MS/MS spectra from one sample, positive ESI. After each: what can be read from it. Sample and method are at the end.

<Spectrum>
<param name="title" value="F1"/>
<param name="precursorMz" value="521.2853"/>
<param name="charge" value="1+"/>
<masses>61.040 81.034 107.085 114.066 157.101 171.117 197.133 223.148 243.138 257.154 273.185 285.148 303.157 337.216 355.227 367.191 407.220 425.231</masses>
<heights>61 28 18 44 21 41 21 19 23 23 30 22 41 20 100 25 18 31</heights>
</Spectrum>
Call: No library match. No formula scored well. Low-mass fragments fit 171.117 C13H15+, 157.101 C12H13+, 114.066 C4H8N3O+, 107.085 C8H11+, 81.034 C5H5O+. RT = 276 s

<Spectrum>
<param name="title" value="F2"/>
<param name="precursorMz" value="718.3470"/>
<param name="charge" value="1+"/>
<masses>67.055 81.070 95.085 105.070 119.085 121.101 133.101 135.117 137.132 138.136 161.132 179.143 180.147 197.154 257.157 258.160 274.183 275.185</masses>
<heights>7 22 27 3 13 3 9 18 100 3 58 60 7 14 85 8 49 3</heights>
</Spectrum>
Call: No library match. No formula scored well. Low-mass fragments fit 161.132 C12H17+, 137.132 C10H17+, 135.117 C10H15+, 133.101 C10H13+, 119.085 C9H11+, 95.085 C7H11+, 81.070 C6H9+, 67.055 C5H7+. RT = 271 s

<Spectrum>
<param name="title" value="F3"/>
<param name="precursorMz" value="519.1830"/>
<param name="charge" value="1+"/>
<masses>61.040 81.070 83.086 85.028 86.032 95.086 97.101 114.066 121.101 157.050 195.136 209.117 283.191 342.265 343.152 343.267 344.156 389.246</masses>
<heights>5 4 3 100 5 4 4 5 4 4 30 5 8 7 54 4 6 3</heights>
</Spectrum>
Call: C24H32NaO11+; most likely C24H32O11 as [M+Na]+. No structure assigned. RT = 267 s.
Assigned peaks: 343.152 C18H24NaO5+; 283.191 C16H27O4+; 209.117 C12H17O3+; 195.136 C10H20NaO2+; 157.050 C7H9O4+; 97.101 C7H13+; 95.086 C7H11+; 85.028 C4H5O2+

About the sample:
Species: Homo sapiens
Instrument: Q Exactive
Preparation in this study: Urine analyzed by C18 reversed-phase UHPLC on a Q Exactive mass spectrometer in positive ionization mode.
Run details: method: C18 RP-UHPLC positive mode, Q Exactive; clinical group: healthy; material: urine
Data set: SEED Grants - - Urine
MassIVE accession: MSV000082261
